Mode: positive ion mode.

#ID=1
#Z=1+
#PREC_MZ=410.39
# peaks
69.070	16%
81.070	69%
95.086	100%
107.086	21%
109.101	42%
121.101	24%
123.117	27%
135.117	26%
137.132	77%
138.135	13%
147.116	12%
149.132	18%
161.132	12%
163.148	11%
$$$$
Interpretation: Small ions: 163.148 C12H19+, 161.132 C12H17+, 149.132 C11H17+, 137.132 C10H17+, 123.117 C9H15+, 109.101 C8H13+, 107.086 C8H11+, 95.086 C7H11+, 81.070 C6H9+, 69.070 C5H9+. No formula scored well. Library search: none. Eluted at 9.6 min.

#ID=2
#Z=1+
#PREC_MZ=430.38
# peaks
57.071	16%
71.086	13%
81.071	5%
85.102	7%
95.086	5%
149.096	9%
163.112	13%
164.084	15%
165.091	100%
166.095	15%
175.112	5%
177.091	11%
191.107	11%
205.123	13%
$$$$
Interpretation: Small ions: 165.091 C10H13O2+, 163.112 C11H15O+, 149.096 C10H13O+, 85.102 C6H13+. No formula scored well. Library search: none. Eluted at 9.6 min.

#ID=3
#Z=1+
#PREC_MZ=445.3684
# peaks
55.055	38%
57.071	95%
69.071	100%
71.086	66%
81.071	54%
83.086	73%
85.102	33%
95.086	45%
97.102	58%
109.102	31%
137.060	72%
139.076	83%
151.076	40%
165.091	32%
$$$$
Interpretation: Small ions: 151.076 C9H11O2+, 139.076 C8H11O2+, 137.060 C8H9O2+, 109.102 C8H13+, 97.102 C7H13+, 95.086 C7H11+, 83.086 C6H11+, 81.071 C6H9+. No formula scored well. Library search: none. Eluted at 9.6 min.

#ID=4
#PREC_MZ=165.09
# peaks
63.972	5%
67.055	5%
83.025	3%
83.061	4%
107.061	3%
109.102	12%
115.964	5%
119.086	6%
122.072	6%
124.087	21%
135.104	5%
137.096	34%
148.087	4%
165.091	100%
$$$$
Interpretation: Small ions: 148.087 C8H10N3+, 137.096 C9H13O+, 124.087 C6H10N3+, 119.086 C9H11+, 109.102 C8H13+, 107.061 C6H7N2+. No formula scored well. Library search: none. Eluted at 9.6 min.

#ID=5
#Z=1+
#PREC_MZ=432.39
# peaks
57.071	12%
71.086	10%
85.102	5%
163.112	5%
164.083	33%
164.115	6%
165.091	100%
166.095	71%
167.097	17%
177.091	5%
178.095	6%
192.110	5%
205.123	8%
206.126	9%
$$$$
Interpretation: Small ions: 163.112 C11H15O+, 85.102 C6H13+. No formula scored well. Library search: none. Eluted at 9.6 min.

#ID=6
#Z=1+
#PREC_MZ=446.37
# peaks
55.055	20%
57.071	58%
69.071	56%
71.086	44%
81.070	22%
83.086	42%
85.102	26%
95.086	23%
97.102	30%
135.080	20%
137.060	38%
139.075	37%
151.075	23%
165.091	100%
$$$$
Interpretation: Tentative composition C29H49O3+. The selected precursor is its M+1 isotope peak. Eluted at 9.6 min.

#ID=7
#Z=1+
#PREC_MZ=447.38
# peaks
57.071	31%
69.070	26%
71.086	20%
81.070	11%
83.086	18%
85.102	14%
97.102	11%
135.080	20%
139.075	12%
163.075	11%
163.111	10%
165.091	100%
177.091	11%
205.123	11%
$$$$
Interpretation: Small ions: 135.080 C9H11O+, 97.102 C7H13+, 85.102 C6H13+, 83.086 C6H11+, 81.070 C6H9+, 71.086 C5H11+, 69.070 C5H9+. No formula scored well. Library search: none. Eluted at 9.6 min.

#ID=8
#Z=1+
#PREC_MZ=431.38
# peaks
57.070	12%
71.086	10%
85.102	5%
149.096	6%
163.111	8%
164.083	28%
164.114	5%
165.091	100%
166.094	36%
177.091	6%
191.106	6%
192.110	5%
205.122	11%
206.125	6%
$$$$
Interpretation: Small ions: 149.096 C10H13O+, 85.102 C6H13+, 71.086 C5H11+, 57.070 C4H9+. No formula scored well. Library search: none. Eluted at 9.6 min.

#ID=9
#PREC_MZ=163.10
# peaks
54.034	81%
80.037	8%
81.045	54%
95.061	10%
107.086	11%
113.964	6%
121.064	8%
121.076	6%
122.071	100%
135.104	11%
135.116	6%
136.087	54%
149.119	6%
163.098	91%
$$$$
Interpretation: Small ions: 121.076 C7H9N2+, 107.086 C8H11+, 95.061 C5H7N2+, 81.045 C4H5N2+. No formula scored well. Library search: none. Eluted at 9.6 min.

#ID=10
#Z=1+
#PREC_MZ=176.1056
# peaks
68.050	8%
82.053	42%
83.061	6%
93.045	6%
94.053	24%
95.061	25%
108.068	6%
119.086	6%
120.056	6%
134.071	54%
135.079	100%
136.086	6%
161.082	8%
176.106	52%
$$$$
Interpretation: Small ions: 134.071 C7H8N3+, 120.056 C6H6N3+, 119.086 C9H11+, 68.050 C4H6N+. No formula scored well. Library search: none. Eluted at 9.6 min.

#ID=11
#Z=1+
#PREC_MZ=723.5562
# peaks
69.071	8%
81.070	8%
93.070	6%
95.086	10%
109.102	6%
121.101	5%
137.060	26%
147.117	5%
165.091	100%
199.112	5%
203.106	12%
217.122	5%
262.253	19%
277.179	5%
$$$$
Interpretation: Small ions: 147.117 C11H15+, 109.102 C8H13+, 95.086 C7H11+, 93.070 C7H9+, 81.070 C6H9+. No formula scored well. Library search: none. Eluted at 9.7 min.

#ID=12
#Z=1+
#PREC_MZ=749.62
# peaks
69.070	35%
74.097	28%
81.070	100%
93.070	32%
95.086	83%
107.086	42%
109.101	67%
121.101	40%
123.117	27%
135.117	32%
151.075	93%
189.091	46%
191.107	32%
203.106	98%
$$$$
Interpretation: Small ions: 123.117 C9H15+, 109.101 C8H13+, 107.086 C8H11+, 95.086 C7H11+, 93.070 C7H9+, 81.070 C6H9+, 74.097 C4H12N+, 69.070 C5H9+. No formula scored well. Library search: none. Eluted at 9.7 min.

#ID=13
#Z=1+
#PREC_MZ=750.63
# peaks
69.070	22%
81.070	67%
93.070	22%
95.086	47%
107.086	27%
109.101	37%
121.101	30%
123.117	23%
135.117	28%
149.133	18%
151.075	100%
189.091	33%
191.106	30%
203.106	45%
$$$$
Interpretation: Small ions: 149.133 C11H17+, 123.117 C9H15+, 109.101 C8H13+, 107.086 C8H11+, 95.086 C7H11+, 93.070 C7H9+, 81.070 C6H9+, 69.070 C5H9+. No formula scored well. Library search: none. Eluted at 9.7 min.

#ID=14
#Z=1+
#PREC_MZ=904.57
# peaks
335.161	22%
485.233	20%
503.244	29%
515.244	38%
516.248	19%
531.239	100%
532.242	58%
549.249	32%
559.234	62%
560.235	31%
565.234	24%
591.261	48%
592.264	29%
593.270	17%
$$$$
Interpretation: Likely formula C55H74N4O7 ([M+H]+, ion C55H75N4O7+). Likely class: Tetrapyrroles and derivatives. The selected precursor is its M+1 isotope peak. Eluted at 9.7 min.

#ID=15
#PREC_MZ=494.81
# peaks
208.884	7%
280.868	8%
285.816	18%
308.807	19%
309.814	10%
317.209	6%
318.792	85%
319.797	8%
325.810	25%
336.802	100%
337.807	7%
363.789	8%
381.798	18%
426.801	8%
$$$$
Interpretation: Likely inorganic or metal-containing ion. Eluted at 9.8 min.

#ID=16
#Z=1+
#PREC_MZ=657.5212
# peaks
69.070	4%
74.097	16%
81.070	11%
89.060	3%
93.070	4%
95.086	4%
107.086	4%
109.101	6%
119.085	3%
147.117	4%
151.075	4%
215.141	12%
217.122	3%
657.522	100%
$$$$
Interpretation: Small ions: 147.117 C11H15+, 119.085 C9H11+, 109.101 C8H13+, 107.086 C8H11+, 95.086 C7H11+, 93.070 C7H9+, 89.060 C4H9O2+, 81.070 C6H9+, 74.097 C4H12N+, 69.070 C5H9+. No formula scored well. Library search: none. Eluted at 9.8 min.

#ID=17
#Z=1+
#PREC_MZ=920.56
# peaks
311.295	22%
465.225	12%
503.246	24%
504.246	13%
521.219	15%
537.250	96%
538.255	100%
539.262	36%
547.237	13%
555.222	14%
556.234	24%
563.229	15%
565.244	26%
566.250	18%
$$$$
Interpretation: No formula scored well. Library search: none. Eluted at 9.8 min.

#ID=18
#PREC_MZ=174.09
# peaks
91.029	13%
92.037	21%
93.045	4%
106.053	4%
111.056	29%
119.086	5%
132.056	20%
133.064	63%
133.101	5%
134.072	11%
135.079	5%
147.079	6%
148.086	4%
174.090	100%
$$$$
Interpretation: Small ions: 134.072 C7H8N3+, 132.056 C7H6N3+, 119.086 C9H11+. No formula scored well. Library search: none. Eluted at 9.8 min.

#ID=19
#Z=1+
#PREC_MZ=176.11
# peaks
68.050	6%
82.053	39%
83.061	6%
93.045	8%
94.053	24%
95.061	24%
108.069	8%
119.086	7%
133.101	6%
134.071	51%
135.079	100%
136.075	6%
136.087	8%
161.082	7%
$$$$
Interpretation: No formula scored well. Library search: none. Eluted at 9.8 min.

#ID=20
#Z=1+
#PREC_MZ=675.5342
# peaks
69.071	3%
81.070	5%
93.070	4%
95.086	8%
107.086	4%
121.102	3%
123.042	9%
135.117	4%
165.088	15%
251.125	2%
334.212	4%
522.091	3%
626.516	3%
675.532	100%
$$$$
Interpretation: Small ions: 107.086 C8H11+, 95.086 C7H11+, 93.070 C7H9+, 81.070 C6H9+. No formula scored well. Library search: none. Eluted at 9.9 min.

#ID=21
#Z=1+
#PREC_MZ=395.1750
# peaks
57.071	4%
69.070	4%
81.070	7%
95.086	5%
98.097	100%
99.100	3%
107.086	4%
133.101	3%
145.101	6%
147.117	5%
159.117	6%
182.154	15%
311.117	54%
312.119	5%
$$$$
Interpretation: Small ions: 159.117 C12H15+, 147.117 C11H15+, 98.097 C6H12N+, 81.070 C6H9+. No formula scored well. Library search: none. Eluted at 9.9 min.

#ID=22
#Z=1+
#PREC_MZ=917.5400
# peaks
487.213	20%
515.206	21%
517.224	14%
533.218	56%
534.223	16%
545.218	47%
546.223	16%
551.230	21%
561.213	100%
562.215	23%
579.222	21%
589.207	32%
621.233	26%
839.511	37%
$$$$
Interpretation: No formula scored well. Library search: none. Eluted at 9.9 min.

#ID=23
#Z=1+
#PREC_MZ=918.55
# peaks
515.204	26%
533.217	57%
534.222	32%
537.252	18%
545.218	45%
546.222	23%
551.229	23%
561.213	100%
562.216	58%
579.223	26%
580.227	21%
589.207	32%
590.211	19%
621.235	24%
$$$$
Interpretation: No formula scored well. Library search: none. Eluted at 9.9 min.

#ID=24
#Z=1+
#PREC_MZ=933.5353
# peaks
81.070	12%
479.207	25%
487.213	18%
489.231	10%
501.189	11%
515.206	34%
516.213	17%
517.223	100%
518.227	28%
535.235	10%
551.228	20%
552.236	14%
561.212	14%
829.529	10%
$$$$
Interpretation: Small ions: 81.070 C6H9+. No formula scored well. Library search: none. Eluted at 9.9 min.

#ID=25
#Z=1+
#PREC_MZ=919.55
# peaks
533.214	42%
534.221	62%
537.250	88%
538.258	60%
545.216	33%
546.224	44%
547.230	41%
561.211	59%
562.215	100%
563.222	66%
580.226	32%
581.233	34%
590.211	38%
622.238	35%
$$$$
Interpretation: Tentative composition C55H73N4O8+. The selected precursor is its M+2 isotope peak. Eluted at 9.9 min.

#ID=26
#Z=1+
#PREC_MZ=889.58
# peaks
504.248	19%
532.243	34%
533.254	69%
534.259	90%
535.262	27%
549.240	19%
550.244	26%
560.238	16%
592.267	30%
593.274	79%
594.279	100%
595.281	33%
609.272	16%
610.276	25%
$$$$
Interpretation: No formula scored well. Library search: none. Eluted at 9.9 min.

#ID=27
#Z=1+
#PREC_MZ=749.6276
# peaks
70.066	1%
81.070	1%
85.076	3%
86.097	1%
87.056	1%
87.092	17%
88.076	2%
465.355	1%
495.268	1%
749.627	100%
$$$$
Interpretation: Small ions: 88.076 C4H10NO+, 87.092 C4H11N2+, 85.076 C4H9N2+, 70.066 C4H8N+. No formula scored well. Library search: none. Eluted at 10.0 min.

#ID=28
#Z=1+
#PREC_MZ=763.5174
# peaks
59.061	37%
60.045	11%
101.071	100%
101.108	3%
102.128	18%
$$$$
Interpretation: Small ions: 102.128 C6H16N+, 101.071 C4H9N2O+. No formula scored well. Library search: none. Eluted at 10.0 min.

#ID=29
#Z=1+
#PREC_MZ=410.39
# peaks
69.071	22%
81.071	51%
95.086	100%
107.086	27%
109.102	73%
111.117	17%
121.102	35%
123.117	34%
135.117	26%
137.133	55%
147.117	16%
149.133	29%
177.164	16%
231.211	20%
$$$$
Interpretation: Small ions: 149.133 C11H17+, 147.117 C11H15+, 137.133 C10H17+, 123.117 C9H15+, 111.117 C8H15+, 109.102 C8H13+, 107.086 C8H11+, 95.086 C7H11+. No formula scored well. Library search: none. Eluted at 10.1 min.

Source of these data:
Organism: Euphorbiaceae
Mass spectrometer: Q-Exactive Plus
Study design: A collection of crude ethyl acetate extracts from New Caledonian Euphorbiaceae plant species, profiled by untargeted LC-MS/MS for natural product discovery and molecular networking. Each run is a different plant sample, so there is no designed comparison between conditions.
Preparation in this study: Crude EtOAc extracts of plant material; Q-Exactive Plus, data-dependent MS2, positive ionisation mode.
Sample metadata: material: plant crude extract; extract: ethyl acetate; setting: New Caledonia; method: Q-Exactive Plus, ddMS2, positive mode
Dataset: New Caledonian Euphorbiaceae part1
